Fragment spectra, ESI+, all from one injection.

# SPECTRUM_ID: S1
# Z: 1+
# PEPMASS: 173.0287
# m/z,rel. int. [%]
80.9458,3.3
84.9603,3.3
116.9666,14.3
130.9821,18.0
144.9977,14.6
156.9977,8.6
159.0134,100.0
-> Reads as magnesium adduct ion (MgC4H6N4ONa+).

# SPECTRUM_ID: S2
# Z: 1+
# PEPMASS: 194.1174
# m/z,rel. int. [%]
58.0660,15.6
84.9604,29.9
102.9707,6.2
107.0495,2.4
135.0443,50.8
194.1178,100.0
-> [M]+ of C11H16NO2; best candidate, uncertain: (4-carboxyphenyl)methyl-trimethylazanium, C[N+](C)(C)Cc1ccc(C(=O)O)cc1.
Fragment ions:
- m/z 194.1178 C11H16NO2+ (precursor)
- m/z 135.0443 C8H7O2+
- m/z 107.0495 C7H7O+
- m/z 58.0660 C3H8N+
Candidates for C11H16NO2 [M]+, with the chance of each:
- 0.53 (4-carboxyphenyl)methyl-trimethylazanium, C[N+](C)(C)Cc1ccc(C(=O)O)cc1
- 0.05 (3-carboxyphenyl)methyl-trimethylazanium, C[N+](C)(C)Cc1cccc(C(=O)O)c1
- 0.42 something else

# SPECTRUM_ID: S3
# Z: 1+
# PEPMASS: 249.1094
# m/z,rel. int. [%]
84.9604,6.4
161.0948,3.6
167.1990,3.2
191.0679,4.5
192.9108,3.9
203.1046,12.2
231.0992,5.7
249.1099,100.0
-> Likely formula C12H18O4 ([M+Na]+, ion C12H18NaO4+).
Fragment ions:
- m/z 249.1099 C12H18NaO4+ (precursor)
- m/z 231.0992 C12H16NaO3+
- m/z 203.1046 C11H16NaO2+
- m/z 191.0679 C9H12NaO3+
- m/z 161.0948 C9H14NaO+

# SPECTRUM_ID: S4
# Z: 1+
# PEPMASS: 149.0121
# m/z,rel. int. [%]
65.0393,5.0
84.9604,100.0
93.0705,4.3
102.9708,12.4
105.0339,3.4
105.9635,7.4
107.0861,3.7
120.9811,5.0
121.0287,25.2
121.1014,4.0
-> Precursor loses C2H6O to 102.9708.

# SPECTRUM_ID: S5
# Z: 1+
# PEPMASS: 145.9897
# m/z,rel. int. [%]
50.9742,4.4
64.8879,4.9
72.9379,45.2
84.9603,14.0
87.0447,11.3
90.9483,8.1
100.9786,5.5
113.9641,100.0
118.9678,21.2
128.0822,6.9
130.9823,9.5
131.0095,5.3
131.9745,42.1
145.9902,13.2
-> Reads as inorganic or metal-containing ion.

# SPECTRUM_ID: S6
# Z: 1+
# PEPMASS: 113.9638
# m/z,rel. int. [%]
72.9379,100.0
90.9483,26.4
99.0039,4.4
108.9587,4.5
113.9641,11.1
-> Reads as iron adduct ion (FeC2H4NO+).

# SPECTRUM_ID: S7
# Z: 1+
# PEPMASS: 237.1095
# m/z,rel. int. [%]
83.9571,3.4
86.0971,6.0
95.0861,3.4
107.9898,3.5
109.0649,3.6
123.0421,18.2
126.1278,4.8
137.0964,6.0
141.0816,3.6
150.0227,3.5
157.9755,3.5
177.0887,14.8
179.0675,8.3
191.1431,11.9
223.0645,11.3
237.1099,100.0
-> Precursor loses C2H4O2 to 177.0887. By mass alone: 95.0861 C7H11+.

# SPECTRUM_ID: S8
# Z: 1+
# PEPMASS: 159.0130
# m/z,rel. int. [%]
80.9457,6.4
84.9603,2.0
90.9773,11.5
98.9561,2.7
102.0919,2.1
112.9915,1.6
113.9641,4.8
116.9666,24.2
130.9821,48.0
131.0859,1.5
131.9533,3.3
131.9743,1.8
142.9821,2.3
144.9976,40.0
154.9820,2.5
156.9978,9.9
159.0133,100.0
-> Reads as inorganic or metal-containing ion.

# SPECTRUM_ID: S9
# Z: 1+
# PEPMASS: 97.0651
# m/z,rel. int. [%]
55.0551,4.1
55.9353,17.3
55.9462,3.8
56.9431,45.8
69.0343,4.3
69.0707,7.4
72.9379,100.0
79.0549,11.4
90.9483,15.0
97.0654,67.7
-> Ion formula probably C6H9O+. The call may need more than this one scan. Much of the strong signal is not assigned to this ion.

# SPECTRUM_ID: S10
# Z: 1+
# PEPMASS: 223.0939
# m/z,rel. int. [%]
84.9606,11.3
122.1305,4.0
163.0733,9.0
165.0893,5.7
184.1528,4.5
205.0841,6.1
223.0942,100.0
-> Ion formula probably C10H16NaO4+. This scan alone may not settle the call.
Fragment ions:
- m/z 223.0942 C10H16NaO4+ (precursor)
- m/z 205.0841 C10H14NaO3+
- m/z 165.0893 C8H14NaO2+
- m/z 163.0733 C8H12NaO2+

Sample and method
Acquired on: Q Exactive
Study design: Chemical standards were run on a Q Exactive to build reference MS/MS spectra for a GNPS library using the MSMS-Chooser workflow. Each run is a well of a plate holding one standard; there is no experimental comparison.
Preparation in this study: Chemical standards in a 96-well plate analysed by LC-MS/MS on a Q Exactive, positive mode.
Method: positive mode, Q Exactive
Run type: standard
Material: chemical standard
Dataset: MSMS-Chooser - GNPS00004
Tags: GNPS, MSMS-Chooser, Chemical Standards
Accession: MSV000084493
